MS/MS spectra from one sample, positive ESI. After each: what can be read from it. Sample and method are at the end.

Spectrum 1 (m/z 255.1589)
83.0858 ... 9% <C6H11+>, 93.9154 ... 4%, 95.0867 ... 5%, 107.0854 ... 5% <C8H11+>, 108.0862 ... 5%, 109.1005 ... 5% <C8H13+>, 111.0799 ... 8% <C7H11O+>, 137.0977 ... 8%, 139.0744 ... 15% <C8H11O2+>, 149.1331 ... 27% <C11H17+>, 151.1087 ... 4%, 151.1494 ... 21%, 157.0078 ... 4%, 166.0431 ... 5%, 167.1431 ... 9% <C11H19O+>, 177.1232 ... 5%, 184.0726 ... 5%, 191.1401 ... 6%, 193.1582 ... 6% <C13H21O+>, 195.0905 ... 5%, 195.1375 ... 100% <C12H19O2+>, 196.1390 ... 18%, 199.0969 ... 8% <C10H15O4+>, 211.9217 ... 5%, 212.1779 ... 7%, 214.0040 ... 4%, 215.0122 ... 8%, 255.1575 ... 53% <C14H23O4+ precursor>
Call: Best ion formula, uncertain: C14H23O4+. tR 340 s.

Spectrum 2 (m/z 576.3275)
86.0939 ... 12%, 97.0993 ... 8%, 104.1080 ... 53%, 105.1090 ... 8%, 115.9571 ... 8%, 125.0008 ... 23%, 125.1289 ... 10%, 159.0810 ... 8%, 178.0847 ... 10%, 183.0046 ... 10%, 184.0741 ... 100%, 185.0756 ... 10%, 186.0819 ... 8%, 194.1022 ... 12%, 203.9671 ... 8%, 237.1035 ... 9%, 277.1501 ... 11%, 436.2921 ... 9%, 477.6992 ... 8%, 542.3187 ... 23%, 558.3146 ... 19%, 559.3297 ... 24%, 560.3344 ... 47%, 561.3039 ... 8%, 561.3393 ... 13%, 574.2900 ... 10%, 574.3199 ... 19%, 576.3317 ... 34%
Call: Best ion formula, uncertain: C26H52NNaO9P+. tR 340 s.

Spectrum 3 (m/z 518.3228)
76.0388 ... 10% <C2H6NO2+>, 95.0828 ... 9%, 133.0981 ... 10%, 175.1131 ... 9%, 184.0729 ... 100% <C5H15NO4P+>, 210.1124 ... 10% <C11H16NO3+>, 215.1850 ... 9%, 243.0517 ... 8%, 268.1445 ... 10%, 276.1986 ... 9%, 283.1072 ... 12%, 301.0792 ... 9%, 302.0897 ... 10%, 311.1666 ... 9%, 329.2180 ... 12%, 334.9904 ... 11%, 340.2761 ... 17%, 342.0875 ... 9%, 347.1731 ... 8%, 357.1962 ... 9%, 380.9677 ... 9%, 464.2857 ... 12%, 477.0779 ... 11%, 490.8220 ... 10%, 500.2913 ... 16%, 501.3029 ... 9%, 507.9959 ... 11%, 516.3296 ... 10%
Call: Best ion formula, uncertain: C26H49NO7P+. A better scan would help confirm this. tR 342 s.

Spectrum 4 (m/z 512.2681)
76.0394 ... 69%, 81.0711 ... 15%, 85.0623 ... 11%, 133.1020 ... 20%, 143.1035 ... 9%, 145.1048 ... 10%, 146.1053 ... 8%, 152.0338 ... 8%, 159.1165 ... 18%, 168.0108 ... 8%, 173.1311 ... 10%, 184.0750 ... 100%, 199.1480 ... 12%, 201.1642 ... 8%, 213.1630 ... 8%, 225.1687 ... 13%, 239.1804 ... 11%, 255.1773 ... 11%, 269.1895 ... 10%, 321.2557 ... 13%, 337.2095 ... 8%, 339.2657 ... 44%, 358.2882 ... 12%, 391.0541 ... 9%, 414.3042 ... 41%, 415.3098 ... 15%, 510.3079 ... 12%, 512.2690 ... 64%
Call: Fragments with one fitting formula: 159.1165 C12H15+, 76.0394 C2H6NO2+. tR 342 s.

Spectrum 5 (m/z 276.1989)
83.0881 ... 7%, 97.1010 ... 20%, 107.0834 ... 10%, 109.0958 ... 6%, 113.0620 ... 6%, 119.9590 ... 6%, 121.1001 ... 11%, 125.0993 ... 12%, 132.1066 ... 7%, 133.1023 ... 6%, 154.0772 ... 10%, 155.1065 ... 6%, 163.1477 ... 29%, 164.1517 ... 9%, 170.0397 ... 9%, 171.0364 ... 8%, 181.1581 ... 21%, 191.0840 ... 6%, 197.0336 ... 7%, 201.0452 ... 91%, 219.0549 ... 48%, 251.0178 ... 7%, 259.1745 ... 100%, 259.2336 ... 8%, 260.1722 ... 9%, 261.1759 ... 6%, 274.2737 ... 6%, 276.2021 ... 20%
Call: Fragments with one fitting formula: 97.1010 C7H13+. tR 342 s.

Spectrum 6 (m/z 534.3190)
84.0809 ... 7% <C5H10N+>, 104.1066 ... 14% <C5H14NO+>, 125.0015 ... 21%, 142.9371 ... 7%, 148.1213 ... 9%, 161.1311 ... 7%, 169.1007 ... 7% <C13H13+>, 173.1284 ... 7%, 184.0732 ... 100% <C5H15NO4P+>, 185.0788 ... 12%, 195.1134 ... 7% <C8H20O3P+>, 203.1381 ... 7%, 215.1892 ... 7%, 296.9289 ... 7%, 298.1855 ... 6%, 303.2378 ... 9%, 320.8673 ... 7%, 345.3598 ... 9%, 355.2583 ... 8%, 362.7751 ... 7%, 429.1779 ... 7%, 500.2434 ... 8%, 516.3113 ... 95%, 517.3181 ... 16%, 518.3357 ... 10%, 520.2396 ... 8%, 520.3400 ... 8%, 534.3223 ... 25% <C26H49NO8P+ precursor>
Call: Tentatively the lipid PC 18:2 (C26H48NO8P, [M+H]+). tR 345 s.

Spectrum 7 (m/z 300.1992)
79.0535 ... 21% <C6H7+>, 81.0701 ... 17% <C6H9+>, 93.0694 ... 34% <C7H9+>, 97.0625 ... 5%, 107.0491 ... 8% <C7H7O+>, 107.0857 ... 19% <C8H11+>, 109.1002 ... 19% <C8H13+>, 121.0644 ... 26% <C8H9O+>, 121.1017 ... 11% <C9H13+>, 125.0607 ... 8%, 135.0799 ... 10% <C9H11O+>, 136.1136 ... 6%, 139.0730 ... 10%, 149.0956 ... 10% <C10H13O+>, 150.1062 ... 6%, 163.1482 ... 93% <C12H19+>, 164.1540 ... 16%, 187.1507 ... 15% <C11H23S+>, 205.1593 ... 31% <C14H21O+>, 206.1655 ... 6%, 223.1511 ... 13% <C14H23S+>, 223.1734 ... 27%, 224.1724 ... 9%, 238.1871 ... 5%, 283.1731 ... 100% <C16H27O2S+>, 284.1712 ... 18%, 298.2046 ... 8%, 300.2035 ... 7%
Call: The ion is C16H30NO2S+. A better scan would help confirm this. tR 347 s.

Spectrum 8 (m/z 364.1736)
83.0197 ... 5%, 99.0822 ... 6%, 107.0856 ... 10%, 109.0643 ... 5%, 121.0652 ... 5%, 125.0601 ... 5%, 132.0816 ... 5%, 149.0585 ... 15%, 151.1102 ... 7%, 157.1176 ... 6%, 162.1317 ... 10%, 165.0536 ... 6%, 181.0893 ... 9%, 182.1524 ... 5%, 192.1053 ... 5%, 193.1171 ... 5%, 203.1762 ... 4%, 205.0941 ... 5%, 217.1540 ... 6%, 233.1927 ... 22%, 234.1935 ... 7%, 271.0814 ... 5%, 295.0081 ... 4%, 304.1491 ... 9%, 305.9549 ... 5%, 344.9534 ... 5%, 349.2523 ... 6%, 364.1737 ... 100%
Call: Best ion formula, uncertain: C17H27NNaO6+. This ion alone may not settle the call. tR 347 s.

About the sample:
Source: Homo sapiens
Mass spectrometer: maXis 4G
Preparation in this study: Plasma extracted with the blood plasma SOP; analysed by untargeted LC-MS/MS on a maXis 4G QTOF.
Material: blood plasma
Clinical group: healthy
Study: Nobel twin study blood plasma
